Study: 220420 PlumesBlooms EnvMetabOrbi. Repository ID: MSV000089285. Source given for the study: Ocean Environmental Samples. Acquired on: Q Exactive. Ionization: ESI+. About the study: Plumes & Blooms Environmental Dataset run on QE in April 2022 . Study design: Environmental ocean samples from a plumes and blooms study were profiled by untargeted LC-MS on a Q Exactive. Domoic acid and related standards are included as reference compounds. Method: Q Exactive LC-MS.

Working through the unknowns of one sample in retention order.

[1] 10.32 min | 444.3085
    83.086 : 19 C6H11+
    89.060 : 2
    98.984 : 11 H4O4P+
    101.096 : 22 C6H13O+
    125.000 : 4 C2H6O4P+
    143.010 : 13 C2H8O5P+
    199.073 : 100 C6H16O5P+
    225.089 : 3
    243.099 : 3
    299.162 : 74 C12H28O6P+ loss of C8H19NO
    315.180 : 2
    399.251 : 42 C18H40O7P+ loss of C2H7N
Result: Ion C20H47NO7P+, likely [M+NH4]+ of C20H43O7P; structure open.
Ranked candidates for C20H43O7P [M+NH4]+: CCCCCCOCCOP(=O)(OCCOCCCC)OCCOCCCC (in silico) 0.10; something else 0.90

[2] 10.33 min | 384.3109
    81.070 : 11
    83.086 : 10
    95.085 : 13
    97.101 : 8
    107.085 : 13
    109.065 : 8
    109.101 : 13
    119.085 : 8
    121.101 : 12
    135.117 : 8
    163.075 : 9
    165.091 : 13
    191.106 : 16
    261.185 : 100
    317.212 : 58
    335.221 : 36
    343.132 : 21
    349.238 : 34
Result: Composition C22H42NO4+; not identified further. A better scan would help confirm this. Much of the strong signal is not assigned to this ion.

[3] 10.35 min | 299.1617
    81.070 : 34 C6H9+
    83.086 : 23 C6H11+
    95.086 : 28 C7H11+
    97.101 : 25 C7H13+
    107.086 : 20 C8H11+ loss of C9H13NaO3
    119.086 : 20 C9H11+ loss of C8H13NaO3
    123.117 : 19 C9H15+ loss of C8H9NaO3
    133.101 : 18 C10H13+ loss of C7H11NaO3
    147.117 : 20 C11H15+ loss of C6H9NaO3
    155.086 : 17 C12H11+ loss of C5H13NaO3
    159.117 : 26 C12H15+ loss of C5H9NaO3
    173.097 : 16 C12H13O+ loss of C5H11NaO2
    197.133 : 16 C15H17+ loss of C2H7NaO3
    199.073 : 20 C11H12NaO2+ loss of C6H12O
    211.148 : 33 C16H19+ loss of CH5NaO3
    239.144 : 17 C17H19O+ loss of H5NaO2
    253.196 : 100
    299.164 : 39 precursor
Result: Composition C17H24NaO3+; not identified further. Another ion of the same compound would help confirm this.

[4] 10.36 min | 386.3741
    142.159 : 26 C9H20N+
    170.154 : 27 C10H20NO+
    172.170 : 29 C10H22NO+
    184.170 : 3
    212.165 : 84 C12H22NO2+ loss of C10H26N2
    215.144 : 2
    305.211 : 8
    313.121 : 4
    313.322 : 100 C19H41N2O+ loss of C3H7NO
    341.317 : 46 C20H41N2O2+ loss of C2H7N
Result: Tentative composition C22H48N3O2+.

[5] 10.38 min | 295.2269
    79.055 : 20 C6H7+
    81.070 : 25 C6H9+
    91.054 : 15 C7H7+
    93.070 : 32 C7H9+
    95.049 : 26 C6H7O+
    95.086 : 21 C7H11+
    105.070 : 20 C8H9+ loss of C10H22O3
    107.086 : 26 C8H11+ loss of C10H20O3
    109.101 : 17 C8H13+ loss of C10H18O3
    121.101 : 20 C9H13+ loss of C9H18O3
    133.101 : 22 C10H13+ loss of C8H18O3
    135.117 : 19 C10H15+ loss of C8H16O3
    147.117 : 18 C11H15+ loss of C7H16O3
    149.133 : 15 C11H17+ loss of C7H14O3
    151.112 : 32 C10H15O+ loss of C8H16O2
    161.133 : 22 C12H17+ loss of C6H14O3
    263.164 : 20
    277.217 : 100 C18H29O2+ loss of H2O
Result: A weak lead: FA 18:3;O, C18H30O3, [M+H]+.

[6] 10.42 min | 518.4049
    86.097 : 3
    95.049 : 2
    95.086 : 3
    104.107 : 87 C5H14NO+
    107.086 : 2
    109.101 : 3
    123.080 : 2
    132.102 : 16 C6H14NO2+
    233.154 : 2
    355.227 : 3
    465.300 : 2
    483.311 : 3
    518.405 : 100 precursor
Result: Tentatively LDGCC 18:0, CCCCCCCCCCCCCCCCCC(=O)OCC(O)COC(OCC[N+](C)(C)C)C(=O)[O-] or a related isomer (C28H55NO7, [M+H]+).
Ranked candidates for C28H55NO7 [M+H]+: LDGCC 18:0, CCCCCCCCCCCCCCCCCC(=O)OCC(O)COC(OCC[N+](C)(C)C)C(=O)[O-] 0.58; something else 0.42

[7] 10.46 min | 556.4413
    85.101 : 4 C6H13+
    87.044 : 6 C4H7O2+
    89.060 : 100 C4H9O2+
    95.086 : 2
    103.039 : 4
    107.085 : 2
    109.101 : 2
    115.112 : 7 C7H15O+
    117.091 : 7 C6H13O2+
    133.086 : 69 C6H13O3+
    173.154 : 18 C10H21O2+
    177.112 : 22 C8H17O4+
    221.139 : 3
    283.176 : 4 C12H27O7+
    327.201 : 4
    371.228 : 34 C16H35O9+ loss of C12H27N
    556.442 : 2 precursor
Result: Likely Octaethylene glycol monododecyl ether, CCCCCCCCCCCCOCCOCCOCCOCCOCCOCCOCCOCCO or a close isomer (C28H58O9, [M+NH4]+). Class: Organooxygen compounds.
Ranked candidates for C28H58O9 [M+NH4]+: Octaethylene glycol monododecyl ether, CCCCCCCCCCCCOCCOCCOCCOCCOCCOCCOCCOCCO 0.73; something else 0.27

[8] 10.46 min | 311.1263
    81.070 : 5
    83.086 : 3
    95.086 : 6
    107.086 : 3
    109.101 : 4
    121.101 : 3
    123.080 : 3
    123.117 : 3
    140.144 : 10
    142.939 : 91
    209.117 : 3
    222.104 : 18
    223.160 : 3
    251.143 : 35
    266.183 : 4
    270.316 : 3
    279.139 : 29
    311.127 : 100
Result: Fragments with one fitting formula: 140.144 C9H18N+, 95.086 C7H11+, 81.070 C6H9+.

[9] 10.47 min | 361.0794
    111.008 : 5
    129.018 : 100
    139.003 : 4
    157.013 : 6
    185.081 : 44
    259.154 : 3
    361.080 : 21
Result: Fragments with one fitting formula: 157.013 C6H5O5+, 129.018 C5H5O4+, 111.008 C5H3O3+. Candidate ion formulas, none certain: C13H18N2O8P+ (score 0.48, explains 94%); C18H14N2NaO5+ (score 0.19, explains 94%).

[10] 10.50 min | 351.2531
    81.070 : 7 C6H9+
    93.070 : 11 C7H9+
    95.086 : 6 C7H11+
    107.086 : 9 C8H11+
    109.101 : 11 C8H13+
    119.086 : 8 C9H11+
    121.101 : 13 C9H13+
    126.068 : 19
    135.081 : 8 C9H11O+
    137.096 : 7 C9H13O+
    149.096 : 12 C10H13O+
    154.935 : 8
    163.112 : 6 C11H15O+ loss of C10H20O3
    165.091 : 6 C10H13O2+ loss of C11H22O2
    177.127 : 9 C12H17O+ loss of C9H18O3
    181.122 : 10 C11H17O2+ loss of C10H18O2
    319.227 : 100 C20H31O3+ loss of CH4O
    351.254 : 15 precursor
Result: Ion C21H35O4+, likely [M+H]+ of C21H34O4; structure open.

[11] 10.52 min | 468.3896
    79.054 : 3
    81.070 : 4
    85.101 : 13 C6H13+
    89.060 : 100
    95.086 : 4 C7H11+
    107.070 : 3
    107.086 : 3
    109.101 : 4 C8H13+
    111.117 : 3
    119.085 : 3
    121.101 : 4 C9H13+
    133.086 : 69
    177.112 : 19
    184.074 : 3
    195.122 : 6 C8H19O5+
    239.149 : 9 C10H23O6+
    283.175 : 72 C12H27O7+ loss of C12H27N
    451.363 : 10 C24H51O7+ loss of NH3
Result: Ion C24H54NO7+, likely [M+NH4]+ of C24H50O7; structure open. Class: Organooxygen compounds.
Ranked candidates for C24H50O7 [M+NH4]+: Hexaethylene glycol monododecyl ether, CCCCCCCCCCCCOCCOCCOCCOCCOCCOCCO 0.22; CCCCCCCCCCC(C)OCCOCCOCCOCCOCCOCCO (in silico) 0.05; something else 0.73

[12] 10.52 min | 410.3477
    85.101 : 18 C6H13+
    89.060 : 100
    97.101 : 4
    99.117 : 3
    133.086 : 57
    151.097 : 4 C6H15O4+
    177.112 : 10
    195.123 : 4 C8H19O5+
    239.149 : 28 C10H23O6+ loss of C11H25N
    243.232 : 5
    287.259 : 2
    393.321 : 31 C21H45O6+ loss of NH3
Result: Tentatively 2-[2-[2-[2-(2-undecoxyethoxy)ethoxy]ethoxy]ethoxy]ethanol, CCCCCCCCCCCOCCOCCOCCOCCOCCO or a related isomer (C21H44O6, [M+NH4]+). Class: Organooxygen compounds.
Ranked candidates for C21H44O6 [M+NH4]+: 2-[2-[2-[2-(2-undecoxyethoxy)ethoxy]ethoxy]ethoxy]ethanol, CCCCCCCCCCCOCCOCCOCCOCCOCCO 0.66; CC(C)CCCCCCCCOCCOCCOCCOCCOCCO 0.05; something else 0.29

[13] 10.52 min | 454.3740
    81.070 : 4 C6H9+
    83.086 : 3
    85.101 : 16 C6H13+
    89.060 : 100 C4H9O2+
    91.894 : 3
    95.086 : 6 C7H11+
    97.101 : 5 C7H13+
    109.101 : 5 C8H13+
    121.101 : 4
    123.080 : 3
    133.086 : 54 C6H13O3+
    137.133 : 3
    177.112 : 16 C8H17O4+
    195.123 : 5 C8H19O5+
    239.150 : 5 C10H23O6+
    243.232 : 5 C15H31O2+
    283.175 : 27 C12H27O7+ loss of C11H25N
    437.348 : 22 C23H49O7+ loss of NH3
Result: Tentatively CCCCCCCCCCCOCCOCCOCCOCCOCCOCCO or a related isomer (C23H48O7, [M+NH4]+). Class: Organooxygen compounds.
Ranked candidates for C23H48O7 [M+NH4]+: CCCCCCCCCCCOCCOCCOCCOCCOCCOCCO 0.65; something else 0.35

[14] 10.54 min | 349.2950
    81.070 : 3
    85.101 : 18 C6H13+
    89.060 : 100
    97.101 : 3
    107.070 : 4 C4H11O3+
    107.086 : 5 C8H11+
    109.101 : 5 C8H13+
    121.065 : 3
    133.086 : 42
    135.081 : 3
    149.096 : 4
    151.097 : 8 C6H15O4+ loss of C13H26O
    177.113 : 9
    195.123 : 27 C8H19O5+ loss of C11H22
    247.170 : 58
    317.211 : 4
    331.228 : 4
    349.294 : 7 precursor
Result: Tentatively 2-[2-[2-(2-undecoxyethoxy)ethoxy]ethoxy]ethanol, CCCCCCCCCCCOCCOCCOCCOCCO or a related isomer (C19H40O5, [M+H]+). Class: Organooxygen compounds.
Ranked candidates for C19H40O5 [M+H]+: 2-[2-[2-(2-undecoxyethoxy)ethoxy]ethoxy]ethanol, CCCCCCCCCCCOCCOCCOCCOCCO 0.52; 2-[2-[2-[2-(3-methyldecoxy)ethoxy]ethoxy]ethoxy]ethanol, CCCCCCCC(C)CCOCCOCCOCCOCCO 0.05; something else 0.43

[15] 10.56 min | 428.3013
    85.101 : 30 C6H13+
    87.044 : 100 C4H7O2+
    103.039 : 54 C4H7O3+
    121.065 : 28 C8H9O+
    133.065 : 22 C9H9O+
    135.081 : 42 C9H11O+
    149.096 : 19 C10H13O+
    153.091 : 28 C9H13O2+
    159.080 : 15 C11H11O+
    161.096 : 17 C11H13O+
    165.091 : 27 C10H13O2+
    179.107 : 15 C11H15O2+
    221.117 : 69 C13H17O3+
    239.128 : 18 C13H19O4+ loss of C10H23NO2
    285.134 : 52 C14H21O6+ loss of C9H21N
    311.295 : 84 C20H39O2+ loss of C3H3NO4
    325.330 : 16
    392.313 : 24
Result: Ion C23H42NO6+, likely [M+NH4]+ of C23H38O6; structure open.

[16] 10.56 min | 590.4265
    85.101 : 17 C6H13+
    87.044 : 15 C4H7O2+
    89.060 : 100
    121.065 : 28 C8H9O+
    133.086 : 70
    135.081 : 10 C9H11O+
    147.080 : 15 C10H11O+
    149.096 : 12 C10H13O+
    161.060 : 47 C10H9O2+
    163.112 : 9 C11H15O+
    165.091 : 17 C10H13O2+
    177.113 : 15
    209.118 : 7 C12H17O3+
    247.206 : 20 C17H27O+
    291.232 : 46 C19H31O2+
    335.258 : 9
    447.260 : 9 C22H39O9+ loss of C9H21N
    573.400 : 17 C31H57O9+ loss of NH3
Result: Tentatively CCCCCCCCCc1ccc(OCCOCCOCCOCCOCCOCCOCCOCCO)cc1 or a related isomer (C31H56O9, [M+NH4]+). Class: Phenol ethers.
Ranked candidates for C31H56O9 [M+NH4]+: CCCCCCCCCc1ccc(OCCOCCOCCOCCOCCOCCOCCOCCO)cc1 0.30; CCCCCCC(C)(C)c1ccc(OCCOCCOCCOCCOCCOCCOCCOCCO)cc1 0.20; something else 0.50

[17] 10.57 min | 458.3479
    85.101 : 21 C6H13+
    87.044 : 3
    89.060 : 82
    91.054 : 3
    93.070 : 10 C7H9+
    121.065 : 78 C8H9O+
    133.086 : 62
    135.081 : 3
    147.081 : 11 C10H11O+
    165.091 : 50 C10H13O2+
    177.113 : 10
    209.117 : 21 C12H17O3+
    227.128 : 5 C12H19O4+
    247.206 : 20 C17H27O+
    271.154 : 5 C14H23O5+ loss of C11H25NO
    291.232 : 20
    315.181 : 100 C16H27O6+ loss of C9H21N
    441.322 : 26 C25H45O6+ loss of NH3
Result: Tentatively CCCCCCCCCc1ccc(OCCOCCOCCOCCOCCO)cc1 or a related isomer (C25H44O6, [M+NH4]+). Class: Benzene and substituted derivatives.
Ranked candidates for C25H44O6 [M+NH4]+: CCCCCCC(C)(C)c1ccc(OCCOCCOCCOCCOCCO)cc1 0.28; CCCCCCCCCc1ccc(OCCOCCOCCOCCOCCO)cc1 0.14; something else 0.58

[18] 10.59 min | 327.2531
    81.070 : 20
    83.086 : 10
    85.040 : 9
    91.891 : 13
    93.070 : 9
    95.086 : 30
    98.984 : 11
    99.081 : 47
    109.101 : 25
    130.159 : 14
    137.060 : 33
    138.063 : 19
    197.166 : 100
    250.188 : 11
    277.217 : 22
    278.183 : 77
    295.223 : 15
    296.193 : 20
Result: Composition C19H35O4+; not identified further. A better scan would help confirm this.

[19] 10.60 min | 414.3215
    85.101 : 18 C6H13+
    89.060 : 46
    93.070 : 7 C7H9+
    121.065 : 61 C8H9O+
    133.086 : 23
    147.081 : 6 C10H11O+
    151.097 : 7 C6H15O4+
    165.091 : 40 C10H13O2+
    177.112 : 6
    183.102 : 4
    209.117 : 11 C12H17O3+
    226.180 : 4
    227.128 : 2
    247.206 : 5
    271.154 : 100 C14H23O5+ loss of C9H21N
    291.232 : 5
    397.295 : 8 C23H41O5+ loss of NH3
Result: Ion C23H44NO5+, likely [M+NH4]+ of C23H40O5; structure open.
Ranked candidates for C23H40O5 [M+NH4]+: CCCCCCC(C)(C)c1ccc(OCCOCCOCCOCCO)cc1 0.30; something else 0.70

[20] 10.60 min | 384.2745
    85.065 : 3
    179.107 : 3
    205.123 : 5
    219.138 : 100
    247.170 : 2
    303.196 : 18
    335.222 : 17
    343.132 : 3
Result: Ion C21H38NO5+, likely [M+NH4]+ of C21H34O5; structure open. Much of the strong signal is not assigned to this ion.

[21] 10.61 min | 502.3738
    85.101 : 19 C6H13+
    89.060 : 100
    93.070 : 11 C7H9+
    121.065 : 64 C8H9O+
    133.086 : 76
    135.080 : 15 C9H11O+
    147.081 : 14 C10H11O+
    149.097 : 19 C10H13O+
    163.112 : 9 C11H15O+
    165.091 : 46 C10H13O2+
    177.112 : 17
    209.118 : 11 C12H17O3+
    236.148 : 8
    247.207 : 21 C17H27O+
    291.232 : 44
    335.257 : 9
    359.207 : 47 C18H31O7+ loss of C9H21N
    485.346 : 32 C27H49O7+ loss of NH3
Result: Tentatively CCCCCCCCCc1ccc(OCCOCCOCCOCCOCCOCCO)cc1 or a related isomer (C27H48O7, [M+NH4]+). Class: Benzene and substituted derivatives.
Ranked candidates for C27H48O7 [M+NH4]+: CCCCCCC(C)(C)c1ccc(OCCOCCOCCOCCOCCOCCO)cc1 0.21; CCCCCCCCCc1ccc(OCCOCCOCCOCCOCCOCCO)cc1 0.14; something else 0.65

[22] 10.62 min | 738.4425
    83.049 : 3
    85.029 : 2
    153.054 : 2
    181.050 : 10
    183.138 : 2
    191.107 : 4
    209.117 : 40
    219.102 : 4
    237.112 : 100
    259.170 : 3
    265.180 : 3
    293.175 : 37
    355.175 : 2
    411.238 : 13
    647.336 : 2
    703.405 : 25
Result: Precursor loses H2O + NH3 to 703.405. Candidate ion formulas, none certain: C39H64NO12+ (score 0.70, explains 88%). If C39H64NO12+: peaks explained: 703.405 C39H59O11+, 411.238 C22H35O7+, 293.175 C17H25O4+, 237.112 C13H17O4+, 209.117 C12H17O3+, 191.107 C12H15O2+, 181.050 C9H9O4+.

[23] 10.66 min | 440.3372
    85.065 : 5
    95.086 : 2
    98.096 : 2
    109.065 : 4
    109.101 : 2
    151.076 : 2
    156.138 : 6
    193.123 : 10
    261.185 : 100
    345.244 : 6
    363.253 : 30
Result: Ion C25H46NO5+, likely [M+NH4]+ of C25H42O5; structure open. Much of the strong signal is not assigned to this ion.

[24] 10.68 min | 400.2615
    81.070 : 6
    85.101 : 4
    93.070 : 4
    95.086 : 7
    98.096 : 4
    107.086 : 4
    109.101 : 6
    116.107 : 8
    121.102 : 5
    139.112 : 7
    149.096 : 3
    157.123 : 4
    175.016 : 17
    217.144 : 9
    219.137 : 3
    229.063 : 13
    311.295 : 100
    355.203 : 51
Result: Precursor loses C2H7N to 355.203. Candidate ion formulas, none certain: C21H39NO4P+ (score 0.81, explains 97%). If C21H39NO4P+: assigned ions: 355.203 C19H32O4P+, 229.063 C10H14O4P+, 175.016 C6H8O4P+, 139.112 C9H15O+, 121.102 C9H13+, 116.107 C6H14NO+, 109.101 C8H13+, 98.096 C6H12N+, 95.086 C7H11+, 81.070 C6H9+.

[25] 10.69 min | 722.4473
    83.049 : 7 C5H7O+
    85.029 : 10 C4H5O2+
    181.050 : 9 C9H9O4+
    197.154 : 5 C12H21O2+
    207.101 : 10 C12H15O3+
    209.118 : 37 C12H17O3+
    221.118 : 9 C13H17O3+
    237.112 : 100 C13H17O4+
    237.137 : 6
    253.106 : 5
    267.122 : 8 C14H19O5+
    293.175 : 47 C17H25O4+
    309.171 : 4
    323.186 : 7 C18H27O5+
    395.244 : 9 C22H35O6+
    411.238 : 4 C22H35O7+
    631.349 : 6
    687.411 : 25 C39H59O10+ loss of H2O + NH3
Result: Tentative composition C39H64NO11+.
